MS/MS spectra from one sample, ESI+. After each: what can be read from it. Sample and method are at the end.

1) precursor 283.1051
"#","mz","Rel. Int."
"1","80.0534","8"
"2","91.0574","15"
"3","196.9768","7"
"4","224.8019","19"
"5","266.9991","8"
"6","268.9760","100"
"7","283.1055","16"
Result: The ion is C14H16N2NaO3+. Another ion of the same compound would help confirm this. Some main peaks are unassigned, so the spectrum may be mixed. RT 1.3 min.

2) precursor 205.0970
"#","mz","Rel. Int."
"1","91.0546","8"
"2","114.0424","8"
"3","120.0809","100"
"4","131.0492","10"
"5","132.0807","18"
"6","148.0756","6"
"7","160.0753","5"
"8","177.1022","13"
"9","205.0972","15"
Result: [M+H]+ of C11H12N2O2; a weak lead is O=C1CNC(=O)C(Cc2ccccc2)N1 or something close to it. Likely class: Carboxylic acids and derivatives. (p = 0.58). RT 1.4 min.
Peak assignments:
91.0546 C7H7+
120.0809 C8H10N+
131.0492 C9H7O+
132.0807 C9H10N+
148.0756 C9H10NO+
160.0753 C10H10NO+
177.1022 C10H13N2O+
205.0972 C11H13N2O2+ (precursor)
Chance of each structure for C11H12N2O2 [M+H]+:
O=C1CNC(=O)C(Cc2ccccc2)N1 0.58
other 0.42

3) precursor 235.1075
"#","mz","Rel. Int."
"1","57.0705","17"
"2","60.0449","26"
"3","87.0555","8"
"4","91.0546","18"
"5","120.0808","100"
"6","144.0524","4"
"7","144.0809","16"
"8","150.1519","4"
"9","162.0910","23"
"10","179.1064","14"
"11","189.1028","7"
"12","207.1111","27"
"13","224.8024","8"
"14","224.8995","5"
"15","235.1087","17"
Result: [M+H]+ of C12H14N2O3; a weak lead is CYCLO(-PHE-SER), O=C1NC(Cc2ccccc2)C(=O)NC1CO or something close to it. Likely class: Carboxylic acids and derivatives. (p = 0.59). RT 1.4 min.
Peak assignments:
57.0705 C4H9+
60.0449 C2H6NO+
87.0555 C3H7N2O+
91.0546 C7H7+
120.0808 C8H10N+
144.0809 C10H10N+
162.0910 C10H12NO+
179.1064 C11H15O2+
189.1028 C11H13N2O+
235.1087 C12H15N2O3+ (precursor)
Chance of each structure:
CYCLO(-PHE-SER), O=C1NC(Cc2ccccc2)C(=O)NC1CO as [M+H]+ 0.59
Ser-phe, NC(CO)C(=O)NC(Cc1ccccc1)C(=O)O as [M+H-H2O]+ 0.06
other 0.35

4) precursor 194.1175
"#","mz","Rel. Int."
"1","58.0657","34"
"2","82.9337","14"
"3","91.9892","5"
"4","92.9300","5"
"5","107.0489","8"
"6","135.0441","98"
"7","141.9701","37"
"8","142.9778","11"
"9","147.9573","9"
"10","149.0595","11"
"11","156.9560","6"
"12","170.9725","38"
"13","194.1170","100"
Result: Likely formula C11H15NO2 ([M+H]+, ion C11H16NO2+). A better scan would help confirm this. (p = 0.85). RT 1.3 min.
Peak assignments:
58.0657 C3H8N+
107.0489 C7H7O+
135.0441 C8H7O2+
149.0595 C9H9O2+
194.1170 C11H16NO2+ (precursor)

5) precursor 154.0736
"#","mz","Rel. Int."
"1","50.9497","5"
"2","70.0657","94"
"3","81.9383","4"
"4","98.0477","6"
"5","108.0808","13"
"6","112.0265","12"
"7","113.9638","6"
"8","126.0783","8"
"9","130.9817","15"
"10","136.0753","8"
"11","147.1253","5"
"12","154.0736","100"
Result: Neutral losses: C3H6 to 112.0265. Fragments with one fitting formula: 108.0808 C7H10N+. No confident formula. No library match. RT 1.5 min.

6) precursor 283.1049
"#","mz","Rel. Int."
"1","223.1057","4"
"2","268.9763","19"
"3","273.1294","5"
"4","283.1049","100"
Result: The ion is C14H16N2NaO3+. Another ion of the same compound would help confirm this. RT 1.6 min.

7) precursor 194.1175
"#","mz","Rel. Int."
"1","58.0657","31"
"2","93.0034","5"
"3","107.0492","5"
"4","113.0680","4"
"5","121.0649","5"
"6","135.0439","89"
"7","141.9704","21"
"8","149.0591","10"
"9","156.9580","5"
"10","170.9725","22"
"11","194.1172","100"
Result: [M]+ of C11H16NO2; best candidate, uncertain: (4-carboxyphenyl)methyl-trimethylazanium, C[N+](C)(C)Cc1ccc(C(=O)O)cc1. (p = 0.54). RT 1.6 min.
Peak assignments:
58.0657 C3H8N+
107.0492 C7H7O+
121.0649 C8H9O+
135.0439 C8H7O2+
149.0591 C9H9O2+
194.1172 C11H16NO2+ (precursor)
Chance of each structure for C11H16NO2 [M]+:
(4-carboxyphenyl)methyl-trimethylazanium, C[N+](C)(C)Cc1ccc(C(=O)O)cc1 0.54
(3-carboxyphenyl)methyl-trimethylazanium, C[N+](C)(C)Cc1cccc(C(=O)O)c1 0.06
other 0.40

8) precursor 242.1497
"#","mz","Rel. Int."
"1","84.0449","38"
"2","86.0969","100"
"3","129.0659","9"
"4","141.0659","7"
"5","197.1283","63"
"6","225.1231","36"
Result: [M+H]+ of C11H19N3O3; a weak lead is CC(C)CC1NC(=O)C(CCC(N)=O)NC1=O or something close to it. Likely class: Carboxylic acids and derivatives. (p = 0.64). RT 1.3 min.
Peak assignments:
84.0449 C4H6NO+
86.0969 C5H12N+
129.0659 C5H9N2O2+
141.0659 C6H9N2O2+
197.1283 C10H17N2O2+
225.1231 C11H17N2O3+
Chance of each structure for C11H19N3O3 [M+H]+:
CC(C)CC1NC(=O)C(CCC(N)=O)NC1=O 0.64
3-(5-butan-2-yl-3,6-dioxopiperazin-2-yl)propanamide, CCC(C)C1NC(=O)C(CCC(N)=O)NC1=O (in silico) 0.03
other 0.33

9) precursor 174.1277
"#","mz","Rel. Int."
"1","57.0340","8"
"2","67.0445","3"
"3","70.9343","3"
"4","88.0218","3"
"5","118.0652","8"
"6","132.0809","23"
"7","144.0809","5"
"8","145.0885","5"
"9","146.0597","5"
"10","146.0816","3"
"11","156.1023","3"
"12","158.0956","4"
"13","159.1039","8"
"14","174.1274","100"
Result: Likely 2,2,4-Trimethyl-1,2-dihydroquinoline, CC1=CC(C)(C)Nc2ccccc21 (C12H15N, [M+H]+). (p = 0.76). RT 1.7 min.
Peak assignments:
118.0652 C8H8N+
132.0809 C9H10N+
144.0809 C10H10N+
145.0885 C10H11N+•
158.0956 C11H12N+
159.1039 C11H13N+•
174.1274 C12H16N+ (precursor)
Chance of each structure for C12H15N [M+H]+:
2,2,4-Trimethyl-1,2-dihydroquinoline, CC1=CC(C)(C)Nc2ccccc21 0.76
other 0.24

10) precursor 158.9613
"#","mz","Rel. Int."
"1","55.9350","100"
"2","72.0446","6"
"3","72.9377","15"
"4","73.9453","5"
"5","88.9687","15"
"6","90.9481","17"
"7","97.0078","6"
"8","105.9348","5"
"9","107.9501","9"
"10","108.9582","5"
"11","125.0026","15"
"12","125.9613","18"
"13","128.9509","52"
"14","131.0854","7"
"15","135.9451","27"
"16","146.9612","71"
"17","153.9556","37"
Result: Likely inorganic or metal-containing ion. (p = 0.80). RT 1.3 min.

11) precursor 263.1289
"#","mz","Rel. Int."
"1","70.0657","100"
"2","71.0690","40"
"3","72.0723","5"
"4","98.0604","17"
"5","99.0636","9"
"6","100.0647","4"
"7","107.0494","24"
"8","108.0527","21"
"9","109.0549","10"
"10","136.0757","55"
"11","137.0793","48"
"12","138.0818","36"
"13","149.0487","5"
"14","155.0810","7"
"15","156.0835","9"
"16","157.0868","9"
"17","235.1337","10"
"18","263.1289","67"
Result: Fragments with one fitting formula: 107.0494 C7H7O+, 98.0604 C5H8NO+, 70.0657 C4H8N+. Commonly read as 70.0657 (proline immonium), though other structures fit. No confident formula. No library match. RT 1.5 min.

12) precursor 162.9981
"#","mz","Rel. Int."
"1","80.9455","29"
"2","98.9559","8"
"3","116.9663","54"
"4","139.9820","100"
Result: Likely inorganic or metal-containing ion. (p = 0.80). RT 1.4 min.

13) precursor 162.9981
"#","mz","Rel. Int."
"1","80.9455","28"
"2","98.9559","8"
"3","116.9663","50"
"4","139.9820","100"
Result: Likely inorganic or metal-containing ion. (p = 0.80). RT 1.3 min.

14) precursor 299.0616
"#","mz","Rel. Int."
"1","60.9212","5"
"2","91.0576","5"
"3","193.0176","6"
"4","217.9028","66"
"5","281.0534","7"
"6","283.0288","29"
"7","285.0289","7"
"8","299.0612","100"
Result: Likely metal adduct ion. A better scan would help confirm this. (p = 0.73). RT 1.6 min.

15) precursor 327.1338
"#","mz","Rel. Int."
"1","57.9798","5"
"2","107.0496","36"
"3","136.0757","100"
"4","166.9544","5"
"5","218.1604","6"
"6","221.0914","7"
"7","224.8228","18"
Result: Likely O=C1NC(Cc2ccc(O)cc2)C(=O)NC1Cc1ccc(O)cc1 or a close isomer (C18H18N2O4, [M+H]+). Likely class: Carboxylic acids and derivatives. (p = 0.79). RT 1.7 min.
Peak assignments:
107.0496 C7H7O+
136.0757 C8H10NO+
221.0914 C11H13N2O3+
Chance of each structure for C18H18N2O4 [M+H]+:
O=C1NC(Cc2ccc(O)cc2)C(=O)NC1Cc1ccc(O)cc1 0.79
other 0.21

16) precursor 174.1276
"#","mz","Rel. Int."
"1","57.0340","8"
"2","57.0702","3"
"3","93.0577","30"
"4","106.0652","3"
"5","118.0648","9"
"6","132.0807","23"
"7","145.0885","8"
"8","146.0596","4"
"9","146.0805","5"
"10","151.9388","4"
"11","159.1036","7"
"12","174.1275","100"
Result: Likely 2,2,4-Trimethyl-1,2-dihydroquinoline, CC1=CC(C)(C)Nc2ccccc21 (C12H15N, [M+H]+). (p = 0.73). RT 1.3 min.
Peak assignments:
57.0702 C4H9+
93.0577 C6H7N+•
106.0652 C7H8N+
118.0648 C8H8N+
132.0807 C9H10N+
145.0885 C10H11N+•
159.1036 C11H13N+•
174.1275 C12H16N+ (precursor)
Chance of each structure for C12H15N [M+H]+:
2,2,4-Trimethyl-1,2-dihydroquinoline, CC1=CC(C)(C)Nc2ccccc21 0.73
other 0.27

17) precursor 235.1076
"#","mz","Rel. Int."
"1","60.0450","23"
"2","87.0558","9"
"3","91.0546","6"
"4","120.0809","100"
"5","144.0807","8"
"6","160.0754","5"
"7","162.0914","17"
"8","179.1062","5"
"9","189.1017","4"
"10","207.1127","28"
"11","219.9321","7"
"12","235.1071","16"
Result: [M+H]+ of C12H14N2O3; a weak lead is CYCLO(-PHE-SER), O=C1NC(Cc2ccccc2)C(=O)NC1CO or something close to it. Likely class: Carboxylic acids and derivatives. (p = 0.62). RT 1.3 min.
Peak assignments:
60.0450 C2H6NO+
87.0558 C3H7N2O+
91.0546 C7H7+
120.0809 C8H10N+
144.0807 C10H10N+
160.0754 C10H10NO+
162.0914 C10H12NO+
179.1062 C11H15O2+
189.1017 C11H13N2O+
207.1127 C11H15N2O2+
235.1071 C12H15N2O3+ (precursor)
Chance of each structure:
CYCLO(-PHE-SER), O=C1NC(Cc2ccccc2)C(=O)NC1CO as [M+H]+ 0.62
Ser-phe, NC(CO)C(=O)NC(Cc1ccccc1)C(=O)O as [M+H-H2O]+ 0.06
other 0.32

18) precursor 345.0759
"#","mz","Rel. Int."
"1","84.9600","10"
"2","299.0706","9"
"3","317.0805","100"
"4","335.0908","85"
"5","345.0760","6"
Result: Tentative composition C21H13O5+. (p = 0.72). RT 1.6 min.
Peak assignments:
299.0706 C20H11O3+
317.0805 C20H13O4+
345.0760 C21H13O5+ (precursor)

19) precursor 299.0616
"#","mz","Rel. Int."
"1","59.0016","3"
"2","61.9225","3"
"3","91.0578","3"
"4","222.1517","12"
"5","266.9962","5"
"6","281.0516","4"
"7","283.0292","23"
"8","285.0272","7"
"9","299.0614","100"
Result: Likely metal adduct ion. (p = 0.52). RT 1.3 min.

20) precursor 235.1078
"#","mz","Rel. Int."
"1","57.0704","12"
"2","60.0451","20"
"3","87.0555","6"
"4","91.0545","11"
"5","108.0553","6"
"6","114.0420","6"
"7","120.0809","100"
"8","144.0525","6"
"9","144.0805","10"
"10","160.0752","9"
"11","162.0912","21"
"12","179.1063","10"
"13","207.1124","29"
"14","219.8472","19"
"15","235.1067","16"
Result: [M+H]+ of C12H14N2O3; a weak lead is CYCLO(-PHE-SER), O=C1NC(Cc2ccccc2)C(=O)NC1CO or something close to it. Likely class: Carboxylic acids and derivatives. (p = 0.59). RT 1.4 min.
Peak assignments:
57.0704 C4H9+
60.0451 C2H6NO+
87.0555 C3H7N2O+
91.0545 C7H7+
120.0809 C8H10N+
144.0805 C10H10N+
160.0752 C10H10NO+
162.0912 C10H12NO+
179.1063 C11H15O2+
207.1124 C11H15N2O2+
235.1067 C12H15N2O3+ (precursor)
Chance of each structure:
CYCLO(-PHE-SER), O=C1NC(Cc2ccccc2)C(=O)NC1CO as [M+H]+ 0.59
Ser-phe, NC(CO)C(=O)NC(Cc1ccccc1)C(=O)O as [M+H-H2O]+ 0.06
other 0.35

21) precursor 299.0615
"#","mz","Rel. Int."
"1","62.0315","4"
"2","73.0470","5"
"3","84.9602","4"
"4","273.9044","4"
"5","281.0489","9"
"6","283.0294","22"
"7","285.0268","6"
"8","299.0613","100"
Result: Likely metal adduct ion. (p = 0.52). RT 1.4 min.

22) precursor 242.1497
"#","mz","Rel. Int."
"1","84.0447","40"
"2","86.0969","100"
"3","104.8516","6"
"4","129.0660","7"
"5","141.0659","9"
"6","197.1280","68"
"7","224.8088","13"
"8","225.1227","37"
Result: [M+H]+ of C11H19N3O3; a weak lead is CC(C)CC1NC(=O)C(CCC(N)=O)NC1=O or something close to it. Likely class: Carboxylic acids and derivatives. (p = 0.63). RT 1.3 min.
Peak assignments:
84.0447 C4H6NO+
86.0969 C5H12N+
129.0660 C5H9N2O2+
141.0659 C6H9N2O2+
197.1280 C10H17N2O2+
225.1227 C11H17N2O3+
Chance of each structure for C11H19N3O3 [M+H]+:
CC(C)CC1NC(=O)C(CCC(N)=O)NC1=O 0.63
3-(5-butan-2-yl-3,6-dioxopiperazin-2-yl)propanamide, CCC(C)C1NC(=O)C(CCC(N)=O)NC1=O (in silico) 0.03
other 0.34

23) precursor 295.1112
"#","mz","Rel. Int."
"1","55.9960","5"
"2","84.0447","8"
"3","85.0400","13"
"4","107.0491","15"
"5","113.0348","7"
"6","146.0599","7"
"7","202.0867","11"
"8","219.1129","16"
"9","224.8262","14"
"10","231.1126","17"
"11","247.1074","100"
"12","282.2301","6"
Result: Likely CSCCC1NC(=O)C(Cc2ccc(O)cc2)NC1=O or a close isomer (C14H18N2O3S, [M+H]+). Likely class: Carboxylic acids and derivatives. (p = 0.75). RT 1.7 min.
Peak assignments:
84.0447 C4H6NO+
85.0400 C3H5N2O+
107.0491 C7H7O+
113.0348 C4H5N2O2+
146.0599 C9H8NO+
202.0867 C12H12NO2+
219.1129 C12H15N2O2+
231.1126 C13H15N2O2+
247.1074 C13H15N2O3+
Chance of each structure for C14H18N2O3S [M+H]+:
CSCCC1NC(=O)C(Cc2ccc(O)cc2)NC1=O 0.75
other 0.25

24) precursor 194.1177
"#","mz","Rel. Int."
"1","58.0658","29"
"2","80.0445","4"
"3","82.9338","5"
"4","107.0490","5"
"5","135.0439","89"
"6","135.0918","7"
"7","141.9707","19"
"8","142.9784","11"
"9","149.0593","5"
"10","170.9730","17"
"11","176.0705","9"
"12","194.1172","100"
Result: Likely formula C11H15NO2 ([M+H]+, ion C11H16NO2+). A better scan would help confirm this. (p = 0.87). RT 1.5 min.
Peak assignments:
58.0658 C3H8N+
107.0490 C7H7O+
135.0439 C8H7O2+
149.0593 C9H9O2+
194.1172 C11H16NO2+ (precursor)

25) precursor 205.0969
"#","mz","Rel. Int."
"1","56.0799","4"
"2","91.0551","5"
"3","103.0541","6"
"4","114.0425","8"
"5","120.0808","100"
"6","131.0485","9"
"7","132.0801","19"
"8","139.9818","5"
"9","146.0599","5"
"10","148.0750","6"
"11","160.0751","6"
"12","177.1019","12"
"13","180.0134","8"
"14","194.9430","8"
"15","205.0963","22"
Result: [M+H]+ of C11H12N2O2; a weak lead is O=C1CNC(=O)C(Cc2ccccc2)N1 or something close to it. Likely class: Carboxylic acids and derivatives. (p = 0.56). RT 1.4 min.
Peak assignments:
91.0551 C7H7+
103.0541 C8H7+
120.0808 C8H10N+
131.0485 C9H7O+
132.0801 C9H10N+
146.0599 C9H8NO+
148.0750 C9H10NO+
160.0751 C10H10NO+
177.1019 C10H13N2O+
205.0963 C11H13N2O2+ (precursor)
Chance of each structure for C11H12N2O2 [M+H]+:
O=C1CNC(=O)C(Cc2ccccc2)N1 0.56
other 0.44

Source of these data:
Source: Bacillus subtilis
Acquired on: Q Exactive HF
Preparation in this study: Bacterial cultures with pooled xenobiotics sampled at several time points; LC-MS/MS on a Q Exactive HF.
Run details: method: Q Exactive HF; time: time point 4
Title: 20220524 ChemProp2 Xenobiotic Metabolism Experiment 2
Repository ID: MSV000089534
